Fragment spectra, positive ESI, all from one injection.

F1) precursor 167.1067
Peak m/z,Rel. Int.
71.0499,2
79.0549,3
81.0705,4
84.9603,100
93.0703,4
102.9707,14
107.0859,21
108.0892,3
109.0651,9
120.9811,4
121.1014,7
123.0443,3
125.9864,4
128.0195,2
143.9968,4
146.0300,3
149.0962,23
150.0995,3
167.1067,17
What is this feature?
Ion C10H15O2+, likely [M+H]+ of C10H14O2; structure open. Much of the strong signal is not assigned to this ion. Retention time: 2.7 min.

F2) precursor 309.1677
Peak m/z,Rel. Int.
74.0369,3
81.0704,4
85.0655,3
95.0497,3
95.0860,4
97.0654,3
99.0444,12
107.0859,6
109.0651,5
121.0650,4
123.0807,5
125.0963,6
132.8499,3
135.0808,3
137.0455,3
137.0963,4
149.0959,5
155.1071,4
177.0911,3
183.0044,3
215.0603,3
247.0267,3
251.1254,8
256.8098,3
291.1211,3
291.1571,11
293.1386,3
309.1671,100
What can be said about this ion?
Best ion formula, uncertain: C15H26NaO5+. This ion alone may not settle the call. Estimated probability 0.66. Retention time: 2.7 min.
Peaks: m/z 81.0704 C6H9+; m/z 85.0655 C5H9O+; m/z 95.0497 C6H7O+; m/z 95.0860 C7H11+; m/z 97.0654 C6H9O+; m/z 99.0444 C5H7O2+; m/z 107.0859 C8H11+; m/z 109.0651 C7H9O+; m/z 121.0650 C8H9O+ (C7H17NaO4 lost); m/z 123.0807 C8H11O+ (C7H15NaO4 lost); m/z 125.0963 C8H13O+ (C7H13NaO4 lost); m/z 135.0808 C9H11O+ (C6H15NaO4 lost); m/z 137.0455 C4H9O5+ (C11H17Na lost); m/z 137.0963 C9H13O+ (C6H13NaO4 lost); m/z 149.0959 C10H13O+ (C5H13NaO4 lost); m/z 155.1071 C9H15O2+ (C6H11NaO3 lost); m/z 251.1254 C12H20NaO4+ (C3H6O lost); m/z 291.1571 C15H24NaO4+ (H2O lost); m/z 309.1671 C15H26NaO5+ (precursor)

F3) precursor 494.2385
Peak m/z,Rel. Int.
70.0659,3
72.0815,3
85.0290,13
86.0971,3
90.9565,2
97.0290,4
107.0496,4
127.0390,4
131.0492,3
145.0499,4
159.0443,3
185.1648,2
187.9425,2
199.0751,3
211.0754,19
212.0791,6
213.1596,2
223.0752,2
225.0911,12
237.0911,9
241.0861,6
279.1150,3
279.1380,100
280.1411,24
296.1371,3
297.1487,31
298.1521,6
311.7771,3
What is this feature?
Ion C25H36NO9+, likely [M+NH4]+ of C25H32O9; structure open. Much of the strong signal is not assigned to this ion. Retention time: 2.7 min.

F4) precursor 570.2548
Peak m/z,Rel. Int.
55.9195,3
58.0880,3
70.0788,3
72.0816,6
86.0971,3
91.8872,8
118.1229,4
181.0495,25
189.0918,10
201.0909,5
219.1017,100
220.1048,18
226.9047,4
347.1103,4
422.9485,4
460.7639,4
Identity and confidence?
Tentatively 5'-Methoxyisolariciresinol 3alpha-O-beta-glucopyranoside, COc1cc2c(cc1O)C(c1cc(OC)c(O)c(OC)c1)C(COC1OC(CO)C(O)C(O)C1O)C(CO)C2 or a related isomer (C27H36O12, [M+NH4]+). Likely class: Lignan glycosides. Estimated probability 0.53. Retention time: 2.7 min.
Peaks: m/z 181.0495 C9H9O4+; m/z 189.0918 C12H13O2+; m/z 201.0909 C13H13O2+; m/z 219.1017 C13H15O3+
Chance of each structure for C27H36O12 [M+NH4]+: 5'-Methoxyisolariciresinol 3alpha-O-beta-glucopyranoside, COc1cc2c(cc1O)C(c1cc(OC)c(O)c(OC)c1)C(COC1OC(CO)C(O)C(O)C1O)C(CO)C2: 0.17; Lyoniside, COc1cc(C2c3c(cc(OC)c(O)c3OC)CC(CO)C2COC2OCC(O)C(O)C2O)cc(OC)c1O: 0.13; something else: 0.70

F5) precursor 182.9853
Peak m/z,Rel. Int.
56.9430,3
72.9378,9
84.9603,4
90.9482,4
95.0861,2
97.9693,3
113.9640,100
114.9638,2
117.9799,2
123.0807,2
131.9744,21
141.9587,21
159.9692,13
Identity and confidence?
Likely inorganic or metal-containing ion. Estimated probability 0.80. Retention time: 2.7 min.

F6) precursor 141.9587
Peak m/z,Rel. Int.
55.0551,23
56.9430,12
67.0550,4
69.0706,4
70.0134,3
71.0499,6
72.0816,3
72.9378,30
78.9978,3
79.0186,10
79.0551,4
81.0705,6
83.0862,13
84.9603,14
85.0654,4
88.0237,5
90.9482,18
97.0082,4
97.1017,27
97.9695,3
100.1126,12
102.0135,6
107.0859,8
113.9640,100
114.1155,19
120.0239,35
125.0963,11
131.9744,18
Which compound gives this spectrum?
Reads as iron adduct ion (FeC3H4NO2+). Estimated probability 0.97. Retention time: 2.7 min.

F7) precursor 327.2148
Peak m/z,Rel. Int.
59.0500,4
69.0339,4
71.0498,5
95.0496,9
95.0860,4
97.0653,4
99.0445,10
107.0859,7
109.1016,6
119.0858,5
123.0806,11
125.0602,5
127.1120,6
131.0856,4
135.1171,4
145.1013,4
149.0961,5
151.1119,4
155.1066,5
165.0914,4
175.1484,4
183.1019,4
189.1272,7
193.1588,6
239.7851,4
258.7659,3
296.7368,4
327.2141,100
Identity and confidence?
Low-mass fragments fit 151.1119 C10H15O+, 149.0961 C10H13O+, 145.1013 C11H13+, 135.1171 C10H15+, 131.0856 C10H11+, 127.1120 C8H15O+, 125.0602 C7H9O2+, 123.0806 C8H11O+, 119.0858 C9H11+, 109.1016 C8H13+, 107.0859 C8H11+, 99.0445 C5H7O2+, 97.0653 C6H9O+, 95.0860 C7H11+, 95.0496 C6H7O+, 71.0498 C4H7O+, 69.0339 C4H5O+. No confident formula. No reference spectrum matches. Retention time: 2.7 min.

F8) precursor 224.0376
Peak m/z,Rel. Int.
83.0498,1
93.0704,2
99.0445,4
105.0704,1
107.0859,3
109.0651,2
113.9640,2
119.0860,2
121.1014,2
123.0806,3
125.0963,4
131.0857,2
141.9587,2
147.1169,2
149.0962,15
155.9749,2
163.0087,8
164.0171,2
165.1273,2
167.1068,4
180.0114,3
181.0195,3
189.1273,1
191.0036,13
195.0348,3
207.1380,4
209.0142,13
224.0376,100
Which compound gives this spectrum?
Ion C10H10NO3S+, likely [M+H]+ of C10H9NO3S; structure open. Estimated probability 0.85. Retention time: 2.7 min.
Peaks: m/z 83.0498 C5H7O+ (C5H3NO2S lost); m/z 93.0704 C7H9+ (C3HNO3S lost); m/z 99.0445 C5H7O2+ (C5H3NOS lost); m/z 105.0704 C8H9+ (C2HNO3S lost); m/z 109.0651 C7H9O+ (C3HNO2S lost); m/z 113.9640 C3NO2S+ (C7H10O lost); m/z 163.0087 C8H5NOS+•; m/z 164.0171 C8H6NOS+ (C2H4O2 lost); m/z 180.0114 C8H6NO2S+ (C2H4O lost); m/z 181.0195 C8H7NO2S+•; m/z 191.0036 C9H5NO2S+•; m/z 195.0348 C9H9NO2S+•; m/z 209.0142 C9H7NO3S+•; m/z 224.0376 C10H10NO3S+ (precursor)

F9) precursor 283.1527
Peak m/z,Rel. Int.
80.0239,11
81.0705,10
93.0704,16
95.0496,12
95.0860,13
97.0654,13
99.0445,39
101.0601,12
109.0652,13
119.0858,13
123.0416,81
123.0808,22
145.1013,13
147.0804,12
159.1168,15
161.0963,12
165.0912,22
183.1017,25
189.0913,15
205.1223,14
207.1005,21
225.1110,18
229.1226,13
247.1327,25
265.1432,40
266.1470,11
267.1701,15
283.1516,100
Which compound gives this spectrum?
Losses from the precursor: H2O to 265.1432, 2 H2O to 247.1327, 3 H2O to 229.1226. Low-mass fragments fit 161.0963 C11H13O+, 145.1013 C11H13+, 123.0808 C8H11O+, 119.0858 C9H11+, 109.0652 C7H9O+, 101.0601 C5H9O2+, 99.0445 C5H7O2+, 97.0654 C6H9O+, 95.0860 C7H11+, 95.0496 C6H7O+, 93.0704 C7H9+, 81.0705 C6H9+. No confident formula. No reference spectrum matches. Retention time: 2.7 min.

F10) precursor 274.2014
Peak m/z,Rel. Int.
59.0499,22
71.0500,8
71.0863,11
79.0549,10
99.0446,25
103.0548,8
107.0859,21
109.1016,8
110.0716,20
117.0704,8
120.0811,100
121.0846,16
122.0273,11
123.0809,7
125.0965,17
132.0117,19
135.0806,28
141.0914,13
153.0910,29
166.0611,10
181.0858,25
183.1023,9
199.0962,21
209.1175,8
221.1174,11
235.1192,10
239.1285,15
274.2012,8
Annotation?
Best ion formula, uncertain: C14H28NO4+. Estimated probability 0.78. Retention time: 2.8 min.
Peaks: m/z 59.0499 C3H7O+; m/z 71.0500 C4H7O+; m/z 71.0863 C5H11+; m/z 79.0549 C6H7+ (C8H21NO4 lost); m/z 99.0446 C5H7O2+ (C9H21NO2 lost); m/z 103.0548 C8H7+ (C6H21NO4 lost); m/z 107.0859 C8H11+ (C6H17NO4 lost); m/z 109.1016 C8H13+ (C6H15NO4 lost); m/z 117.0704 C9H9+ (C5H19NO4 lost); m/z 123.0809 C8H11O+ (C6H17NO3 lost); m/z 125.0965 C8H13O+ (C6H15NO3 lost); m/z 135.0806 C9H11O+ (C5H17NO3 lost); m/z 141.0914 C8H13O2+ (C6H15NO2 lost); m/z 274.2012 C14H28NO4+ (precursor)

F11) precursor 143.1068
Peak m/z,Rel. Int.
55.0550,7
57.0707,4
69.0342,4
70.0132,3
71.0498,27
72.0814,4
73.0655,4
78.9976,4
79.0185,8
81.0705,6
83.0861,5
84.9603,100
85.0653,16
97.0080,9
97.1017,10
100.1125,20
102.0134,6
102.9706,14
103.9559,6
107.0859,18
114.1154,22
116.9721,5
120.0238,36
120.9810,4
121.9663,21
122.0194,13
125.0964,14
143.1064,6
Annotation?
Best ion formula, uncertain: C8H15O2+. Much of the strong signal is not assigned to this ion. Retention time: 2.8 min.

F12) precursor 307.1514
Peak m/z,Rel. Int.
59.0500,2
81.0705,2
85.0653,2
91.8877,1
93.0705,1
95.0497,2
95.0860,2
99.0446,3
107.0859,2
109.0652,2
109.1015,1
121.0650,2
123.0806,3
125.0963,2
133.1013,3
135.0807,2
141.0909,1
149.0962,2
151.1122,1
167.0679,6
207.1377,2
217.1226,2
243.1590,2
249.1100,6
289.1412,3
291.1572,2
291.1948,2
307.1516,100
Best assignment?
Ion C15H24NaO5+, likely [M+Na]+ of C15H24O5; structure open. Estimated probability 0.90. Retention time: 2.8 min.
Peaks: m/z 59.0500 C3H7O+; m/z 81.0705 C6H9+; m/z 85.0653 C5H9O+; m/z 93.0705 C7H9+; m/z 95.0497 C6H7O+; m/z 95.0860 C7H11+; m/z 99.0446 C5H7O2+; m/z 107.0859 C8H11+; m/z 109.0652 C7H9O+ (C8H15NaO4 lost); m/z 109.1015 C8H13+ (C7H11NaO5 lost); m/z 121.0650 C8H9O+ (C7H15NaO4 lost); m/z 123.0806 C8H11O+ (C7H13NaO4 lost); m/z 125.0963 C8H13O+ (C7H11NaO4 lost); m/z 133.1013 C10H13+ (C5H11NaO5 lost); m/z 135.0807 C9H11O+ (C6H13NaO4 lost); m/z 141.0909 C8H13O2+ (C7H11NaO3 lost); m/z 149.0962 C10H13O+ (C5H11NaO4 lost); m/z 151.1122 C10H15O+ (C5H9NaO4 lost); m/z 167.0679 C7H12NaO3+ (C8H12O2 lost); m/z 207.1377 C13H19O2+ (C2H5NaO3 lost); m/z 217.1226 C14H17O2+ (CH7NaO3 lost); m/z 243.1590 C13H23O4+ (C2HNaO lost); m/z 249.1100 C12H18NaO4+ (C3H6O lost); m/z 289.1412 C15H22NaO4+ (H2O lost); m/z 307.1516 C15H24NaO5+ (precursor)

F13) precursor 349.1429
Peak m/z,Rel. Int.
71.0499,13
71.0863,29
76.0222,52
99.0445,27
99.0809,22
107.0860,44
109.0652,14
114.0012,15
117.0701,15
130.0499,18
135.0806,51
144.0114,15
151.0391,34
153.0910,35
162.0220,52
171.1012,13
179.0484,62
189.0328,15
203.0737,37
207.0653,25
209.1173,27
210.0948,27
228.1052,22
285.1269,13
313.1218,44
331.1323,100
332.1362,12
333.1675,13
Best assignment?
Ion C14H25N2O6S+, likely [M+H]+ of C14H24N2O6S; structure open. Estimated probability 0.86. Retention time: 2.8 min.
Peaks: m/z 71.0499 C4H7O+; m/z 71.0863 C5H11+; m/z 76.0222 C2H6NS+; m/z 99.0445 C5H7O2+; m/z 99.0809 C6H11O+; m/z 107.0860 C8H11+; m/z 109.0652 C7H9O+; m/z 114.0012 C4H4NOS+; m/z 117.0701 C9H9+; m/z 130.0499 C5H8NO3+; m/z 135.0806 C9H11O+; m/z 144.0114 C5H6NO2S+; m/z 151.0391 C8H7O3+ (C6H18N2O3S lost); m/z 153.0910 C9H13O2+ (C5H12N2O4S lost); m/z 162.0220 C5H8NO3S+ (C9H17NO3 lost); m/z 171.1012 C9H15O3+ (C5H10N2O3S lost); m/z 179.0484 C5H11N2O3S+ (C9H14O3 lost); m/z 189.0328 C6H9N2O3S+ (C8H16O3 lost); m/z 203.0737 C9H15O3S+ (C5H10N2O3 lost); m/z 207.0653 C11H11O4+ (C3H14N2O2S lost); m/z 209.1173 C12H17O3+ (C2H8N2O3S lost); m/z 210.0948 C11H16NOS+ (C3H9NO5 lost); m/z 228.1052 C11H18NO2S+ (C3H7NO4 lost); m/z 285.1269 C13H21N2O3S+ (CH2O2 + H2O lost); m/z 313.1218 C14H21N2O4S+ (2 H2O lost); m/z 331.1323 C14H23N2O5S+ (H2O lost)
Chance of each structure for C14H24N2O6S [M+H]+: CCCCCC(=O)C(CC(=O)O)SCC(N)C(=O)NCC(=O)O (in silico): 0.10; something else: 0.90

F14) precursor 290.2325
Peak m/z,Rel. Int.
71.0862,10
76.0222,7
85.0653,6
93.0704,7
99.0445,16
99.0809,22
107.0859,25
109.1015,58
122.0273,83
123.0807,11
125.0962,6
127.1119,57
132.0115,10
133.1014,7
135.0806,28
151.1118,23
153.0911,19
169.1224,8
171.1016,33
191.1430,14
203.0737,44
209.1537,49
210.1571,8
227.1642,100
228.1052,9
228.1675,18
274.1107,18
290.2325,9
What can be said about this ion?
Ion C15H32NO4+, likely [M+NH4]+ of C15H28O4; structure open. Estimated probability 0.83. Retention time: 2.8 min.
Peaks: m/z 71.0862 C5H11+; m/z 85.0653 C5H9O+; m/z 93.0704 C7H9+ (C8H23NO4 lost); m/z 99.0445 C5H7O2+ (C10H25NO2 lost); m/z 99.0809 C6H11O+ (C9H21NO3 lost); m/z 107.0859 C8H11+ (C7H21NO4 lost); m/z 109.1015 C8H13+ (C7H19NO4 lost); m/z 123.0807 C8H11O+ (C7H21NO3 lost); m/z 125.0962 C8H13O+ (C7H19NO3 lost); m/z 127.1119 C8H15O+ (C7H17NO3 lost); m/z 133.1014 C10H13+ (C5H19NO4 lost); m/z 135.0806 C9H11O+ (C6H21NO3 lost); m/z 151.1118 C10H15O+ (C5H17NO3 lost); m/z 153.0911 C9H13O2+ (C6H19NO2 lost); m/z 191.1430 C13H19O+ (C2H13NO3 lost); m/z 209.1537 C13H21O2+ (C2H11NO2 lost); m/z 227.1642 C13H23O3+ (C2H9NO lost); m/z 290.2325 C15H32NO4+ (precursor)

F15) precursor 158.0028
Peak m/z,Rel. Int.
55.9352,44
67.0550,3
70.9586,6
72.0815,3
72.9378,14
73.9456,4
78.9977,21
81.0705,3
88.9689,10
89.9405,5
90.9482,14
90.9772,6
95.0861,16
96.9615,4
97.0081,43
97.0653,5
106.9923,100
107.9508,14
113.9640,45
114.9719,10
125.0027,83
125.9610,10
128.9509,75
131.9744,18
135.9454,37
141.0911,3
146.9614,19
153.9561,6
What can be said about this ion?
Reads as iron adduct ion (FeC5H10O2+). This scan alone may not settle the call. Estimated probability 0.92. Retention time: 2.8 min.

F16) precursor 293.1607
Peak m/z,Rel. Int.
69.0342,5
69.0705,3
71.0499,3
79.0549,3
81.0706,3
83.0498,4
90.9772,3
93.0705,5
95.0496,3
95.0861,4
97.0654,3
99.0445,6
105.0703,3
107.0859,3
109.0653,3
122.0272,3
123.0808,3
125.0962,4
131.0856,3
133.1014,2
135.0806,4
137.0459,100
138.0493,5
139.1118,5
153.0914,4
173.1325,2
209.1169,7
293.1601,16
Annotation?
Best ion formula, uncertain: C13H25O7+. This scan alone may not settle the call. Estimated probability 0.52. Retention time: 2.9 min.
Peaks: m/z 69.0342 C4H5O+; m/z 93.0705 C7H9+; m/z 99.0445 C5H7O2+ (C8H18O5 lost); m/z 135.0806 C9H11O+ (C4H14O6 lost); m/z 137.0459 C4H9O5+ (C9H16O2 lost); m/z 139.1118 C9H15O+ (C4H10O6 lost); m/z 209.1169 C12H17O3+ (CH8O4 lost); m/z 293.1601 C13H25O7+ (precursor)

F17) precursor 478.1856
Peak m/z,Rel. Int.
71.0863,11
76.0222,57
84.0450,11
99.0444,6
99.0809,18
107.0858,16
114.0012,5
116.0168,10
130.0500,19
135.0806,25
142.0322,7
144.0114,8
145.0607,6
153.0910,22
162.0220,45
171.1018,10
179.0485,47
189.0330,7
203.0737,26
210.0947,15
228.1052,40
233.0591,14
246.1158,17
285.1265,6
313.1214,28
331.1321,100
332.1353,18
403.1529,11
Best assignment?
Ion C19H32N3O9S+, likely [M+H]+ of C19H31N3O9S; structure open. Estimated probability 0.98. Retention time: 2.9 min.
Peaks: m/z 71.0863 C5H11+; m/z 76.0222 C2H6NS+; m/z 84.0450 C4H6NO+; m/z 99.0444 C5H7O2+; m/z 99.0809 C6H11O+; m/z 107.0858 C8H11+; m/z 114.0012 C4H4NOS+; m/z 116.0168 C4H6NOS+; m/z 130.0500 C5H8NO3+; m/z 135.0806 C9H11O+; m/z 142.0322 C6H8NOS+; m/z 144.0114 C5H6NO2S+; m/z 145.0607 C5H9N2O3+; m/z 153.0910 C9H13O2+; m/z 162.0220 C5H8NO3S+; m/z 171.1018 C9H15O3+; m/z 179.0485 C5H11N2O3S+; m/z 189.0330 C6H9N2O3S+; m/z 210.0947 C11H16NOS+; m/z 228.1052 C11H18NO2S+
Chance of each structure for C19H31N3O9S [M+H]+: CCCCCC(=O)C(CC(=O)O)SCC(NC(=O)CCC(N)C(=O)O)C(=O)NCC(=O)O (in silico): 0.05; NC(CCC(=O)NC(CSC1CC(=O)OC1CCCCCO)C(=O)NCC(=O)O)C(=O)O (in silico): 0.04; CCCCCC(=O)CC(SCC(NC(=O)CCC(N)C(=O)O)C(=O)NCC(=O)O)C(=O)O (in silico): 0.03; something else: 0.88

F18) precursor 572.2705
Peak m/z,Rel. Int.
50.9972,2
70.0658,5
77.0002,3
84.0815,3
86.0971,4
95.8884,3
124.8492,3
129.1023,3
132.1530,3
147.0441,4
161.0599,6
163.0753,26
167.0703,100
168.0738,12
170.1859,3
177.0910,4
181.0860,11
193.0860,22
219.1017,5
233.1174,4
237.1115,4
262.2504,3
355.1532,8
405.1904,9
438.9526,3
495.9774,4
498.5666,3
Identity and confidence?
Tentatively Ssioriside, COc1cc(CC(CO)C(COC2OCC(O)C(O)C2O)Cc2cc(OC)c(O)c(OC)c2)cc(OC)c1O or a related isomer (C27H38O12, [M+NH4]+). Likely class: Lignan glycosides. Estimated probability 0.65. Retention time: 2.9 min.
Peaks: m/z 147.0441 C9H7O2+; m/z 161.0599 C10H9O2+; m/z 163.0753 C10H11O2+; m/z 167.0703 C9H11O3+; m/z 181.0860 C10H13O3+; m/z 193.0860 C11H13O3+; m/z 219.1017 C13H15O3+; m/z 233.1174 C14H17O3+
Chance of each structure for C27H38O12 [M+NH4]+: Ssioriside, COc1cc(CC(CO)C(COC2OCC(O)C(O)C2O)Cc2cc(OC)c(O)c(OC)c2)cc(OC)c1O: 0.65; something else: 0.35

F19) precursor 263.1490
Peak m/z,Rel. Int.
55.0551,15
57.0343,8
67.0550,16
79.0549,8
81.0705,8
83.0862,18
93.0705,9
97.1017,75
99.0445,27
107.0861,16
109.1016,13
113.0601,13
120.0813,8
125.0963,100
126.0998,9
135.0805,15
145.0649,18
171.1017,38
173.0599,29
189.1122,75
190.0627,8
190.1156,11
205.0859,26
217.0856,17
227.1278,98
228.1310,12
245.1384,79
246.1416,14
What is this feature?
Probably MG 9:1;O2, C12H22O6, as [M+H]+. Estimated probability 0.76. Retention time: 2.9 min.
Peaks: m/z 55.0551 C4H7+; m/z 57.0343 C3H5O+; m/z 67.0550 C5H7+ (C7H16O6 lost); m/z 79.0549 C6H7+ (C6H16O6 lost); m/z 81.0705 C6H9+ (C6H14O6 lost); m/z 83.0862 C6H11+ (C6H12O6 lost); m/z 93.0705 C7H9+ (C5H14O6 lost); m/z 97.1017 C7H13+ (C5H10O6 lost); m/z 99.0445 C5H7O2+ (C7H16O4 lost); m/z 107.0861 C8H11+ (C4H12O6 lost); m/z 109.1016 C8H13+ (C4H10O6 lost); m/z 113.0601 C6H9O2+ (C6H14O4 lost); m/z 125.0963 C8H13O+ (C4H10O5 lost); m/z 135.0805 C9H11O+ (C3H12O5 lost); m/z 145.0649 C10H9O+ (C2H14O5 lost); m/z 171.1017 C9H15O3+ (C3H8O3 lost); m/z 189.1122 C9H17O4+ (C3H6O2 lost); m/z 227.1278 C12H19O4+ (2 H2O lost); m/z 245.1384 C12H21O5+ (H2O lost)

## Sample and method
Organism or sample type: Homo sapiens
MS platform: Q Exactive
Study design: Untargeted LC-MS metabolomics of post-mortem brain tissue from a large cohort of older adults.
This injection: material: brain tissue
Data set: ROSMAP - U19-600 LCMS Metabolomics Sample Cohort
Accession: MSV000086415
